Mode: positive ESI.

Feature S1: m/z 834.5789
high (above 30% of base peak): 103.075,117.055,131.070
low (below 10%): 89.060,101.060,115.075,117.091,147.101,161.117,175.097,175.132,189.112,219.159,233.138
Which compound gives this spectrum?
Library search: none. Formula: undetermined. Low-mass fragments fit 161.117 C8H17O3+, 147.101 C7H15O3+, 131.070 C6H11O3+, 117.091 C6H13O2+, 117.055 C5H9O3+, 103.075 C5H11O2+, 101.060 C5H9O2+. Eluted at 9.8 min.

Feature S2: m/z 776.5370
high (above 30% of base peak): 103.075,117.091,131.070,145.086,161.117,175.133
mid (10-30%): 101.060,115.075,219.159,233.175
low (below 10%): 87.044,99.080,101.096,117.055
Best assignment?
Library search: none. Formula: undetermined. Low-mass fragments fit 161.117 C8H17O3+, 145.086 C7H13O3+, 131.070 C6H11O3+, 117.091 C6H13O2+, 117.055 C5H9O3+, 115.075 C6H11O2+, 103.075 C5H11O2+, 101.096 C6H13O+, 101.060 C5H9O2+, 99.080 C6H11O+, 87.044 C4H7O2+. Eluted at 9.8 min.

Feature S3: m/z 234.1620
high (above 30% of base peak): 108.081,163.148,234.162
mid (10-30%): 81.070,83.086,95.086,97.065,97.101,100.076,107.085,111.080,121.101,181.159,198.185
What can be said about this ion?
Best ion formula, uncertain: C12H25ClNO+. Eluted at 9.8 min.
Annotated peaks: 81.070 C6H9+ | 83.086 C6H11+ | 95.086 C7H11+ | 97.065 C6H9O+ | 97.101 C7H13+ | 100.076 C5H10NO+ | 107.085 C8H11+ | 111.080 C7H11O+ | 121.101 C9H13+ | 198.185 C12H24NO+ (HCl lost) | 234.162 C12H25ClNO+ precursor

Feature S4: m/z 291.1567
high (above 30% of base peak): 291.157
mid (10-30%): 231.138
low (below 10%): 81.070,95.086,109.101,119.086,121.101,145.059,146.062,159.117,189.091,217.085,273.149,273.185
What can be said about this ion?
Best ion formula, uncertain: C15H24NaO4+. This scan alone may not settle the call. Eluted at 9.8 min.
Annotated peaks: 81.070 C6H9+ | 95.086 C7H11+ | 109.101 C8H13+ | 119.086 C9H11+ | 121.101 C9H13+ | 159.117 C12H15+ | 189.091 C12H13O2+ | 231.138 C15H19O2+ (H5NaO2 lost) | 291.157 C15H24NaO4+ precursor

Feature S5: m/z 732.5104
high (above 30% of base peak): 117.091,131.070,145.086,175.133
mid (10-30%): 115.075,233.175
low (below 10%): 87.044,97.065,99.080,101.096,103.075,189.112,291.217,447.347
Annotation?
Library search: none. Tentative formulas, best first: C35H74NO14+, score 0.39; C39H76NO7P2+, score 0.23. Low-mass fragments fit 145.086 C7H13O3+, 131.070 C6H11O3+, 117.091 C6H13O2+, 115.075 C6H11O2+, 99.080 C6H11O+, 87.044 C4H7O2+. Eluted at 9.8 min.

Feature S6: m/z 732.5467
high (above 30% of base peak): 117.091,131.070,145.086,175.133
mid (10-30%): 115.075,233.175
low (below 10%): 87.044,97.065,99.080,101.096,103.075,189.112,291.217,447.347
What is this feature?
Tentatively PPG (12), CC(O)COC(C)COC(C)COC(C)COC(C)COC(C)COC(C)COC(C)COC(C)COC(C)COC(C)COC(C)CO (C36H74O13, [M+NH4]+). Class: Organooxygen compounds. Eluted at 9.9 min.
Annotated peaks: 87.044 C4H7O2+ | 99.080 C6H11O+ | 101.096 C6H13O+ | 115.075 C6H11O2+ | 117.091 C6H13O2+ | 131.070 C6H11O3+ | 145.086 C7H13O3+ | 175.133 C9H19O3+ | 233.175 C12H25O4+
Possible structures for C36H74O13 [M+NH4]+ (probability): PPG (12), CC(O)COC(C)COC(C)COC(C)COC(C)COC(C)COC(C)COC(C)COC(C)COC(C)COC(C)COC(C)CO, p=69% | other, p=31%

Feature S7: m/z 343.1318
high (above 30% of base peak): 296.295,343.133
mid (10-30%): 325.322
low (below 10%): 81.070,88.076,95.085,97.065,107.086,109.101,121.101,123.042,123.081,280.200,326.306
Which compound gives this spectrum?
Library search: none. Formula: undetermined. Low-mass fragments fit 121.101 C9H13+, 109.101 C8H13+, 107.086 C8H11+, 97.065 C6H9O+, 95.085 C7H11+, 88.076 C4H10NO+, 81.070 C6H9+. Eluted at 9.9 min.

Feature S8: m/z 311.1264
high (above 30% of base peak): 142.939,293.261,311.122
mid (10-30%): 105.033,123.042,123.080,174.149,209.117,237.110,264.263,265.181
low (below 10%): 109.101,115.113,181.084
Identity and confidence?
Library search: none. Formula: undetermined. Low-mass fragments fit 174.149 C9H20NO2+, 123.080 C8H11O+, 109.101 C8H13+. Eluted at 9.9 min.

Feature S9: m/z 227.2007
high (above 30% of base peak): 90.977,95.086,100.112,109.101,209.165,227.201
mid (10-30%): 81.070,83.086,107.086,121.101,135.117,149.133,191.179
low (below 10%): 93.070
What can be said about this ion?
Ion C14H27O2+, likely [M+H]+ of C14H26O2; structure open. Eluted at 10.0 min.

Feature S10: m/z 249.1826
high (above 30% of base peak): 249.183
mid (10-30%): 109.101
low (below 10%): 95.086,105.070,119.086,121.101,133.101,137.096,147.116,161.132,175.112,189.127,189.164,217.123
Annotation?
Best ion formula, uncertain: C14H26NaO2+. Eluted at 10.0 min.
Annotated peaks: 95.086 C7H11+ | 105.070 C8H9+ | 109.101 C8H13+ | 119.086 C9H11+ | 121.101 C9H13+ | 133.101 C10H13+ | 137.096 C9H13O+ | 147.116 C11H15+ | 161.132 C12H17+ (C2H9NaO2 lost) | 189.164 C14H21+ (H5NaO2 lost) | 249.183 C14H26NaO2+ precursor

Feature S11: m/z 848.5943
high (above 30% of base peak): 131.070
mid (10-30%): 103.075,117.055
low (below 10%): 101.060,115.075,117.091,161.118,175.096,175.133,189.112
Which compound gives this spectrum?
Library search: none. Formula: undetermined. Low-mass fragments fit 131.070 C6H11O3+, 117.091 C6H13O2+, 117.055 C5H9O3+, 103.075 C5H11O2+. Eluted at 10.0 min.

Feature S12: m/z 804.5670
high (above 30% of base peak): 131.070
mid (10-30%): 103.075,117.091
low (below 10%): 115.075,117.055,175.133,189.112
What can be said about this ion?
Ion C39H82NO15+, likely [M+NH4]+ of C39H78O15; structure open. Eluted at 10.1 min.
Annotated peaks: 103.075 C5H11O2+ | 117.055 C5H9O3+ | 117.091 C6H13O2+ | 131.070 C6H11O3+ | 175.133 C9H19O3+ | 189.112 C9H17O4+
Possible structures for C39H78O15 [M+NH4]+ (probability): CC(O)COC(C)COC(C)COC(C)COC(C)COC(C)COC(C)COC(C)COC(C)COC(C)COC(C)COC(C)COC(C)C(=O)O (in silico), p=7% | CC(O)COC(C)COC(C)COC(C)COC(C)COC(C)COC(C)COC(C)COC(C)COC(C)COC(C)COC(C)COCCC(=O)O, p=6% | other, p=87%

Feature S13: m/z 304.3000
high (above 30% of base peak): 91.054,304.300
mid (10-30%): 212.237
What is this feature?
[M]+ of C21H38N: Benzododecinium, CCCCCCCCCCCC[N+](C)(C)Cc1ccccc1, or an isomer much like it. Eluted at 10.1 min.
Annotated peaks: 91.054 C7H7+ | 212.237 C14H30N+ (C7H8 lost) | 304.300 C21H38N+ precursor
Possible structures for C21H38N [M]+ (probability): Benzododecinium, CCCCCCCCCCCC[N+](C)(C)Cc1ccccc1, p=97% | other, p=3%

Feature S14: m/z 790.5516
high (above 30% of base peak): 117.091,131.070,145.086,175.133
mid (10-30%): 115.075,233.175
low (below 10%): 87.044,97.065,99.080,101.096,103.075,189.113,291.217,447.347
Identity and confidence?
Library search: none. Formula: undetermined. Low-mass fragments fit 145.086 C7H13O3+, 131.070 C6H11O3+, 117.091 C6H13O2+, 115.075 C6H11O2+, 99.080 C6H11O+, 87.044 C4H7O2+. Eluted at 10.1 min.

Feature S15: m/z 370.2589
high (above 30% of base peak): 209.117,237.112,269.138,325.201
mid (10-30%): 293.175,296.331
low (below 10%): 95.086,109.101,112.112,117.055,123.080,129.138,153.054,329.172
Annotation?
Best ion formula, uncertain: C20H36NO5+. Eluted at 10.1 min.
Annotated peaks: 95.086 C7H11+ | 109.101 C8H13+ | 117.055 C5H9O3+ | 123.080 C8H11O+ | 209.117 C12H17O3+ | 269.138 C14H21O5+ | 293.175 C17H25O4+ (C3H11NO lost) | 325.201 C18H29O5+ (C2H7N lost)

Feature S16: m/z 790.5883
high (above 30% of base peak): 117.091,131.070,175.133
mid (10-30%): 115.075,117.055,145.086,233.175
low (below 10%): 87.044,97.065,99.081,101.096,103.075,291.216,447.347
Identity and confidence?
[M+NH4]+ of C39H80O14, probably CC(O)COC(C)COC(C)COC(C)COC(C)COC(C)COC(C)COC(C)COC(C)COC(C)COC(C)COC(C)COC(C)CO. Eluted at 10.1 min.
Annotated peaks: 87.044 C4H7O2+ | 97.065 C6H9O+ | 99.081 C6H11O+ | 101.096 C6H13O+ | 103.075 C5H11O2+ from *C(C)OCC(C)O | 115.075 C6H11O2+ | 117.055 C5H9O3+ | 117.091 C6H13O2+ | 131.070 C6H11O3+ | 145.086 C7H13O3+ | 175.133 C9H19O3+ | 233.175 C12H25O4+
Possible structures for C39H80O14 [M+NH4]+ (probability): CC(O)COC(C)COC(C)COC(C)COC(C)COC(C)COC(C)COC(C)COC(C)COC(C)COC(C)COC(C)COC(C)CO, p=73% | other, p=27%

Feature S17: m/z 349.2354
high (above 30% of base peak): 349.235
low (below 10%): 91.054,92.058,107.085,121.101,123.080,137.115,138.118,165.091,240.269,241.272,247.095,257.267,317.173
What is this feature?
Best ion formula, uncertain: C19H34NaO4+. This ion alone may not settle the call. Eluted at 10.2 min.
Annotated peaks: 91.054 C7H7+ | 107.085 C8H11+ | 121.101 C9H13+ | 123.080 C8H11O+ | 165.091 C10H13O2+ | 349.235 C19H34NaO4+ precursor

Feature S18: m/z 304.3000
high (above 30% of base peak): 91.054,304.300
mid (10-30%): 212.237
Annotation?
[M]+ of C21H38N: Benzododecinium, CCCCCCCCCCCC[N+](C)(C)Cc1ccccc1, or an isomer much like it. Class: Benzene and substituted derivatives. Eluted at 10.2 min.
Annotated peaks: 91.054 C7H7+ | 212.237 C14H30N+ (C7H8 lost) | 304.300 C21H38N+ precursor
Possible structures for C21H38N [M]+ (probability): Benzododecinium, CCCCCCCCCCCC[N+](C)(C)Cc1ccccc1, p=97% | other, p=3%

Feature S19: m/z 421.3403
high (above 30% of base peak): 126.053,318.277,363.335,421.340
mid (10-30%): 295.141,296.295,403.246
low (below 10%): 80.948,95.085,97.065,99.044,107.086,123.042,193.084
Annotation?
[M+Na]+ of C23H46N2O3; probably pendecamaine, CCCCCCCCCCCCCCCC(=O)NCCC[N+](C)(C)CC(=O)[O-] or a near isomer. This scan alone may not settle the call. Eluted at 10.2 min.
Annotated peaks: 95.085 C7H11+ | 97.065 C6H9O+ | 99.044 C5H7O2+ | 107.086 C8H11+ | 123.042 C5H8NaO2+ | 126.053 C4H9NNaO2+ | 193.084 C9H14NaO3+ | 296.295 C19H38NO+ | 318.277 C19H37NNaO+ | 363.335 C21H44N2NaO+ (C2H2O2 lost) | 421.340 C23H46N2NaO3+ precursor
Possible structures for C23H46N2O3 [M+Na]+ (probability): pendecamaine, CCCCCCCCCCCCCCCC(=O)NCCC[N+](C)(C)CC(=O)[O-], p=73% | other, p=27%

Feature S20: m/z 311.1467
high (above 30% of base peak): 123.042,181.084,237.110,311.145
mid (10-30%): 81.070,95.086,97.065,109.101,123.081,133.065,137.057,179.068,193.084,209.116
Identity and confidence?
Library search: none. Tentative formulas, best first: C14H24NaO6+, score 0.11. Low-mass fragments fit 123.081 C8H11O+, 109.101 C8H13+, 97.065 C6H9O+, 95.086 C7H11+, 81.070 C6H9+. Eluted at 10.2 min.

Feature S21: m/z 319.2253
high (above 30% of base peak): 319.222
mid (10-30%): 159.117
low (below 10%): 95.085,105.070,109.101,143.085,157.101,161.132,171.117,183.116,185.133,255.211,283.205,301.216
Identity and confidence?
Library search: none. Formula: undetermined. Precursor loses H2O to 301.216, 2 H2O to 283.205. Low-mass fragments fit 171.117 C13H15+, 161.132 C12H17+, 159.117 C12H15+, 157.101 C12H13+, 143.085 C11H11+, 109.101 C8H13+, 105.070 C8H9+, 95.085 C7H11+. Eluted at 10.3 min.

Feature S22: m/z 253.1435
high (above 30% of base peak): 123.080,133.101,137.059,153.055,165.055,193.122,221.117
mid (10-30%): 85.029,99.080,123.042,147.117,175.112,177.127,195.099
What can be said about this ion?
Ion C14H21O4+, likely [M+H]+ of C14H20O4; structure open. Eluted at 10.3 min.
Annotated peaks: 85.029 C4H5O2+ | 99.080 C6H11O+ | 123.080 C8H11O+ | 133.101 C10H13+ | 137.059 C8H9O2+ | 147.117 C11H15+ | 153.055 C8H9O3+ | 165.055 C9H9O3+ (C5H12O lost) | 175.112 C12H15O+ (C2H6O3 lost) | 177.127 C12H17O+ (C2H4O3 lost) | 193.122 C12H17O2+ (C2H4O2 lost) | 221.117 C13H17O3+ (CH4O lost)

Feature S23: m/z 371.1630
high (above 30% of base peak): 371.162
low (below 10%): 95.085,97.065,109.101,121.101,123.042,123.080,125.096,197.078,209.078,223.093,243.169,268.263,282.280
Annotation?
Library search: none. Formula: undetermined. Low-mass fragments fit 125.096 C8H13O+, 123.080 C8H11O+, 121.101 C9H13+, 109.101 C8H13+, 97.065 C6H9O+, 95.085 C7H11+. Eluted at 10.3 min.

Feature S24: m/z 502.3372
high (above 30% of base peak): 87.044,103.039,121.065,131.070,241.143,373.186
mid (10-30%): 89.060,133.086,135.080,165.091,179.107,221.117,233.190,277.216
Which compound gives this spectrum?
Tentatively CC(C)(C)CC(C)(C)c1ccc(OCCOCCOCCOCCOCCOCC(=O)O)cc1 (C26H44O8, [M+NH4]+). Eluted at 10.4 min.
Annotated peaks: 87.044 C4H7O2+ | 89.060 C4H9O2+ | 103.039 C4H7O3+ | 121.065 C8H9O+ | 131.070 C6H11O3+ | 133.086 C6H13O3+ | 135.080 C9H11O+ | 165.091 C10H13O2+ | 179.107 C11H15O2+ | 221.117 C13H17O3+ | 233.190 C16H25O+ | 241.143 C13H21O4+ | 277.216 C18H29O2+ | 373.186 C18H29O8+
Possible structures for C26H44O8 [M+NH4]+ (probability): CC(C)(C)CC(C)(C)c1ccc(OCCOCCOCCOCCOCCOCC(=O)O)cc1, p=59% | CCCCCCCCc1ccc(OCCOCCOCCOCCOCCOCC(=O)O)cc1, p=12% | CCCCCC(C)(C)c1ccc(OCCOCCOCCOCCOCCOCC(=O)O)cc1, p=3% | other, p=26%

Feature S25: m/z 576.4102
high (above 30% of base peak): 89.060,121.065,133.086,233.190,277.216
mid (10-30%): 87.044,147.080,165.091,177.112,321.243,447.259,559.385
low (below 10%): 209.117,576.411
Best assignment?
Tentatively Anapoe-X-114, CC(C)(C)CC(C)(C)c1ccc(OCCOCCOCCOCCOCCOCCOCCOCCO)cc1 (C30H54O9, [M+NH4]+). Eluted at 10.4 min.
Annotated peaks: 87.044 C4H7O2+ | 89.060 C4H9O2+ | 121.065 C8H9O+ | 133.086 C6H13O3+ | 147.080 C10H11O+ | 165.091 C10H13O2+ | 177.112 C8H17O4+ | 209.117 C12H17O3+ | 233.190 C16H25O+ | 277.216 C18H29O2+ | 447.259 C22H39O9+ | 559.385 C30H55O9+ (NH3 lost) | 576.411 C30H58NO9+ precursor
Possible structures for C30H54O9 [M+NH4]+ (probability): Anapoe-X-114, CC(C)(C)CC(C)(C)c1ccc(OCCOCCOCCOCCOCCOCCOCCOCCO)cc1, p=53% | CCCCCCCCc1ccc(OCCOCCOCCOCCOCCOCCOCCOCCO)cc1, p=11% | other, p=36%

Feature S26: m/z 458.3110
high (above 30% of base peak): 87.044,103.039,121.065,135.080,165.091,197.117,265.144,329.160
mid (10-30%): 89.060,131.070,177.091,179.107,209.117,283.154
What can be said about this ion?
Ion C24H44NO7+, likely [M+NH4]+ of C24H40O7; structure open. Eluted at 10.4 min.
Annotated peaks: 87.044 C4H7O2+ | 103.039 C4H7O3+ | 121.065 C8H9O+ | 131.070 C6H11O3+ | 135.080 C9H11O+ | 165.091 C10H13O2+ | 177.091 C11H13O2+ | 179.107 C11H15O2+ | 197.117 C11H17O3+ | 209.117 C12H17O3+ | 283.154 C15H23O5+ | 329.160 C16H25O7+
Possible structures for C24H40O7 [M+NH4]+ (probability): CC(C)(C)CC(C)(C)c1ccc(OCCOCCOCCOCCOCC(=O)O)cc1 (in silico), p=12% | CCCCCC(C)(C)c1ccc(OCCOCCOCCOCCOCC(=O)O)cc1, p=10% | other, p=78%

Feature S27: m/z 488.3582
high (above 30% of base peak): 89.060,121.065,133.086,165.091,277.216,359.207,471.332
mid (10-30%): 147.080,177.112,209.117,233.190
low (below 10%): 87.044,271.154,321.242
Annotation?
[M+NH4]+ of C26H46O7, probably CC(C)(C)CC(C)(C)c1ccc(OCCOCCOCCOCCOCCOCCO)cc1. Eluted at 10.4 min.
Annotated peaks: 87.044 C4H7O2+ | 121.065 C8H9O+ | 147.080 C10H11O+ | 165.091 C10H13O2+ | 209.117 C12H17O3+ | 233.190 C16H25O+ from *CCOc1ccc(C(C)(C)CC(C)(C)C)cc1 | 271.154 C14H23O5+ | 359.207 C18H31O7+ from *c1ccc(OCCOCCOCCOCCOCCOCCO)cc1 | 471.332 C26H47O7+ (NH3 lost)
Possible structures for C26H46O7 [M+NH4]+ (probability): CC(C)(C)CC(C)(C)c1ccc(OCCOCCOCCOCCOCCOCCO)cc1, p=78% | other, p=22%

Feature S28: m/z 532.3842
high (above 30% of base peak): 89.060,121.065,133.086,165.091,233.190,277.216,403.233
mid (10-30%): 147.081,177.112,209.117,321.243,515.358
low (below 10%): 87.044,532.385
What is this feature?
[M+NH4]+ of C28H50O8, probably CC(C)(C)CC(C)(C)c1ccc(OCCOCCOCCOCCOCCOCCOCCO)cc1. Eluted at 10.4 min.
Annotated peaks: 87.044 C4H7O2+ | 121.065 C8H9O+ | 147.081 C10H11O+ | 165.091 C10H13O2+ | 209.117 C12H17O3+ | 233.190 C16H25O+ from *CCOc1ccc(C(C)(C)CC(C)(C)C)cc1 | 277.216 C18H29O2+ from *CCOCCOc1ccc(C(C)(C)CC(C)(C)C)cc1 | 403.233 C20H35O8+ from *c1ccc(OCCOCCOCCOCCOCCOCCOCCO)cc1 | 515.358 C28H51O8+ (NH3 lost) | 532.385 C28H54NO8+ precursor
Possible structures for C28H50O8 [M+NH4]+ (probability): CC(C)(C)CC(C)(C)c1ccc(OCCOCCOCCOCCOCCOCCOCCO)cc1, p=78% | other, p=22%

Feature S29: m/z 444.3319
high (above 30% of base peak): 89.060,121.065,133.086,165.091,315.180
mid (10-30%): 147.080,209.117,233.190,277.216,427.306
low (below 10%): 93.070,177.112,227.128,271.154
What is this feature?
[M+NH4]+ of C24H42O6, probably CC(C)(C)CC(C)(C)c1ccc(OCCOCCOCCOCCOCCO)cc1. Class: Benzene and substituted derivatives. Eluted at 10.4 min.
Annotated peaks: 93.070 C7H9+ | 121.065 C8H9O+ | 147.080 C10H11O+ | 165.091 C10H13O2+ | 209.117 C12H17O3+ | 227.128 C12H19O4+ | 233.190 C16H25O+ from *CCOc1ccc(C(C)(C)CC(C)(C)C)cc1 | 315.180 C16H27O6+ from *c1ccc(OCCOCCOCCOCCOCCO)cc1 | 427.306 C24H43O6+ (NH3 lost)
Possible structures for C24H42O6 [M+NH4]+ (probability): CC(C)(C)CC(C)(C)c1ccc(OCCOCCOCCOCCOCCO)cc1, p=77% | other, p=23%

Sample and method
Source given for the study: environmental samples
MS platform: Q Exactive
Study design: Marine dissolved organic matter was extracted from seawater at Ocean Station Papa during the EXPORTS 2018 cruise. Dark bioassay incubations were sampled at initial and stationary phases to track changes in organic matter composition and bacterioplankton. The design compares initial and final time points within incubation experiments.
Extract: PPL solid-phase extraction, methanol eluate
Setting: dark incubation experiment
Material: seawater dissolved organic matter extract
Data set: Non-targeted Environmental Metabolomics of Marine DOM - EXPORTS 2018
